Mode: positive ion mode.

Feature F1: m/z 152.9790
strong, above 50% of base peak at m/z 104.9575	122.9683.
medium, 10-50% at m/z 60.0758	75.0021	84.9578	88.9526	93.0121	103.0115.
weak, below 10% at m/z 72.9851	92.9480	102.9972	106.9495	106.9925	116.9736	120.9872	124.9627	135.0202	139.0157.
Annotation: Likely inorganic or metal-containing ion. (p = 0.80). RT = 19.7 min

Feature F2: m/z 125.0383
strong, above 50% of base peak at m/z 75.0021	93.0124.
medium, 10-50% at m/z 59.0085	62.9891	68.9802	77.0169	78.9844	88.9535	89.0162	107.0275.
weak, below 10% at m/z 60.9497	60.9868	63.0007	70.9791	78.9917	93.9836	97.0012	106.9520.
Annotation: Reads as aluminium adduct ion (AlC2H10O4+). (p = 0.68). RT = 19.7 min

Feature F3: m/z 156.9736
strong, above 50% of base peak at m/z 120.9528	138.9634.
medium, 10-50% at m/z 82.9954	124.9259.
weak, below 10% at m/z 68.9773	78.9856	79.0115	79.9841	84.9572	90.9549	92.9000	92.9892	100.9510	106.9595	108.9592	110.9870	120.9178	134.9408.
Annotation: Likely inorganic or metal-containing ion. (p = 0.80). RT = 19.8 min

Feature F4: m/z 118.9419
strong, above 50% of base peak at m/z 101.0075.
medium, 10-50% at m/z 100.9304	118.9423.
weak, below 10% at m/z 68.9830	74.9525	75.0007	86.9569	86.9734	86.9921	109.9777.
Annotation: Likely inorganic or metal-containing ion. (p = 0.80). RT = 19.8 min

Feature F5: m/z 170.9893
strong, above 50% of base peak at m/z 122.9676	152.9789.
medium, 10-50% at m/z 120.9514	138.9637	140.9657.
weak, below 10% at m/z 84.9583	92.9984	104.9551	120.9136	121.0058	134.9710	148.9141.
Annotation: Likely inorganic or metal-containing ion. (p = 0.80). RT = 19.8 min

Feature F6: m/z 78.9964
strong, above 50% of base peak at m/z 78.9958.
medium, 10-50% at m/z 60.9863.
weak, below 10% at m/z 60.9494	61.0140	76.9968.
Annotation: Likely inorganic or metal-containing ion. A better scan would help confirm this. (p = 0.78). RT = 19.8 min

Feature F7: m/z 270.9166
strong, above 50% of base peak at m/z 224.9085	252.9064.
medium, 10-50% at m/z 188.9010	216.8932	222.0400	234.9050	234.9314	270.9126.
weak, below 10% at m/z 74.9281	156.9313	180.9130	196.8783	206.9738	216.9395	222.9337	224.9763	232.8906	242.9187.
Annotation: Likely inorganic or metal-containing ion. A better scan would help confirm this. (p = 0.70). RT = 19.8 min

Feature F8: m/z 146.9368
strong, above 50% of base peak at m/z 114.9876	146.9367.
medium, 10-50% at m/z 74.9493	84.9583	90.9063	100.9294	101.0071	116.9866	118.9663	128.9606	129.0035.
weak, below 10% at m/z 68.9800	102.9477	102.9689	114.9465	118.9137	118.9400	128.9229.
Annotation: Likely inorganic or metal-containing ion. (p = 0.80). RT = 19.9 min

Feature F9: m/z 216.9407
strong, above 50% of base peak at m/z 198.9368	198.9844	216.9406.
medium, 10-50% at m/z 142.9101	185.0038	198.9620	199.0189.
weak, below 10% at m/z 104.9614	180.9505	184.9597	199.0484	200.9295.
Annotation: Likely inorganic or metal-containing ion. (p = 0.80). RT = 19.9 min

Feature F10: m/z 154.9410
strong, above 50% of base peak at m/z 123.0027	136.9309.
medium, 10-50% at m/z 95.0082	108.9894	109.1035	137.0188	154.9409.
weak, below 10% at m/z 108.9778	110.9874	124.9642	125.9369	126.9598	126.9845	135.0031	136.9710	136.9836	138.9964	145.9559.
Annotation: Likely inorganic or metal-containing ion. A better scan would help confirm this. (p = 0.77). RT = 19.9 min

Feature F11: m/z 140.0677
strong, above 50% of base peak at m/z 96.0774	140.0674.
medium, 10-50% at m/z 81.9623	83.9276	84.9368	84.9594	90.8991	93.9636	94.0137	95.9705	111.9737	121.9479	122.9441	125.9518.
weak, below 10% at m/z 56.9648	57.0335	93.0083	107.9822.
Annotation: Best ion formula, uncertain: C5H11NNaO2+. A better scan would help confirm this. Some main peaks are unassigned, so the spectrum may be mixed. RT = 20.0 min

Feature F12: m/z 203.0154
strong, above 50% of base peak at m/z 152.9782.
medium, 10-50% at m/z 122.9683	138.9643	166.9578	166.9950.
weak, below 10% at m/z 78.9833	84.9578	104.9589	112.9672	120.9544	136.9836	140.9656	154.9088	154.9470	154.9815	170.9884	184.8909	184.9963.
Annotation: Likely inorganic or metal-containing ion. (p = 0.80). RT = 20.0 min

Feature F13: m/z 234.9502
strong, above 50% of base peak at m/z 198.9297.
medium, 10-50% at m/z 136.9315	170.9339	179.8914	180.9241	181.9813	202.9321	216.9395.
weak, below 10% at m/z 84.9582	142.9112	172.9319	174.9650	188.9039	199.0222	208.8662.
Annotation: Likely inorganic or metal-containing ion. (p = 0.80). RT = 20.0 min

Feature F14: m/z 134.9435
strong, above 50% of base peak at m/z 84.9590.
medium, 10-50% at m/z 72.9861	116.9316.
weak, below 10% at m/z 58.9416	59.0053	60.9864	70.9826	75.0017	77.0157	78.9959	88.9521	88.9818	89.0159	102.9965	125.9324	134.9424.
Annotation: Likely inorganic or metal-containing ion. (p = 0.80). RT = 20.0 min

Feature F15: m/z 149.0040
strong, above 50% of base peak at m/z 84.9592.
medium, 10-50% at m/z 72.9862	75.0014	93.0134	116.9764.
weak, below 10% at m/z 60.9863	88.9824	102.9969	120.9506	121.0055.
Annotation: Likely inorganic or metal-containing ion. (p = 0.80). RT = 20.0 min

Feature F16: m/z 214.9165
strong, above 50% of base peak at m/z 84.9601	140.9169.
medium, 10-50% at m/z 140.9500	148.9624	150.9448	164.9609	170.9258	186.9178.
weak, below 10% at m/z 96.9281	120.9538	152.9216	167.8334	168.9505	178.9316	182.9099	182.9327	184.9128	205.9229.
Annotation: Likely inorganic or metal-containing ion. (p = 0.80). RT = 20.0 min

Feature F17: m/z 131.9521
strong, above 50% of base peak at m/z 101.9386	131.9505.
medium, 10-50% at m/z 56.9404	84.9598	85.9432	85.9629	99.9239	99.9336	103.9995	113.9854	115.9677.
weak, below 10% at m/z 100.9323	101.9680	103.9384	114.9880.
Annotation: Likely inorganic or metal-containing ion. (p = 0.80). RT = 20.0 min

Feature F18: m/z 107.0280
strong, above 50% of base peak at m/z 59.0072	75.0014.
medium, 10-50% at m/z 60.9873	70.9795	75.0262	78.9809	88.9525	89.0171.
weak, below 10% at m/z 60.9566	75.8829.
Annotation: Precursor loses H2O to 89.0171, CH4O to 75.0014. RT = 20.1 min

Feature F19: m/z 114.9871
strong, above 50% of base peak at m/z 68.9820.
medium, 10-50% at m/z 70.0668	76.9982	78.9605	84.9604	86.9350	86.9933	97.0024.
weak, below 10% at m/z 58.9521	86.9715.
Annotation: Likely inorganic or metal-containing ion. (p = 0.80). RT = 20.1 min

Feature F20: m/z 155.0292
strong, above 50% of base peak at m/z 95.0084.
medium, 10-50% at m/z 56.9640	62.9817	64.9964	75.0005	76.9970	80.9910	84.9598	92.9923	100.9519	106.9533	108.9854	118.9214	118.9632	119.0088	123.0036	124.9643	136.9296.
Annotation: Precursor loses C2H6O to 108.9854, C2H4O2 to 95.0084. RT = 20.1 min

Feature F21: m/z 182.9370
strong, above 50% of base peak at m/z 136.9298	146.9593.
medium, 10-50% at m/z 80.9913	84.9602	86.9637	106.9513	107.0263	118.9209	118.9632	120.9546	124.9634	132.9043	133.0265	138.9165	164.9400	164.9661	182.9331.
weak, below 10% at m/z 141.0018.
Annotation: Best ion formula, uncertain: C5H2ClNaO2P+. (p = 0.68). RT = 20.1 min

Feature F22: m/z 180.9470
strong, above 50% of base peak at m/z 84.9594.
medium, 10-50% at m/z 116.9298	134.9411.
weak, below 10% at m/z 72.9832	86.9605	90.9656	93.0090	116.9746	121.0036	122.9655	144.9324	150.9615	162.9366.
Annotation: Likely inorganic or metal-containing ion. (p = 0.80). RT = 20.1 min

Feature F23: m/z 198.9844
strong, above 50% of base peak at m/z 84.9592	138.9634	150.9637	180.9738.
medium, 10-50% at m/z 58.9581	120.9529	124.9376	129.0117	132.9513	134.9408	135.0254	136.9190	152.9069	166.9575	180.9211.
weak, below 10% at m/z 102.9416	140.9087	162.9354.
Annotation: Likely inorganic or metal-containing ion. (p = 0.80). RT = 20.1 min

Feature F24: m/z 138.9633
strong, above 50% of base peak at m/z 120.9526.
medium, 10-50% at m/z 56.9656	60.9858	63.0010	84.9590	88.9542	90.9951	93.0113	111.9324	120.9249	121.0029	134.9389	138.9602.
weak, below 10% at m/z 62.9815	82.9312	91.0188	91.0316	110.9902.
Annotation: Likely inorganic or metal-containing ion. (p = 0.80). RT = 20.1 min

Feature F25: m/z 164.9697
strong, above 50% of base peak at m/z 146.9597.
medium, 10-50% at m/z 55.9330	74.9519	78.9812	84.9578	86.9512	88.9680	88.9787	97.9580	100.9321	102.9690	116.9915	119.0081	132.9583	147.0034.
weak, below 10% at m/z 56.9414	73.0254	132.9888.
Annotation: Likely inorganic or metal-containing ion. (p = 0.80). RT = 20.2 min

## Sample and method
Species: Mus musculus
MS platform: 6545 Q-TOF LC/MS
Material: bronchoalveolar lavage fluid
Extract: chloroform-methanol-water (1:3:1)
Latitude and longitude as deposited: 40.00 N, 83.02 W
Treatment: LPS ARDS plus IL10 engineered EVs
Health: ARDS model
Dataset: Metadata upload MSV000089900 -GNPS - Untargeted metabolomics of mice BALF (treatment of ARDS with engineered EVs) (POSITIVE mode)
Accession: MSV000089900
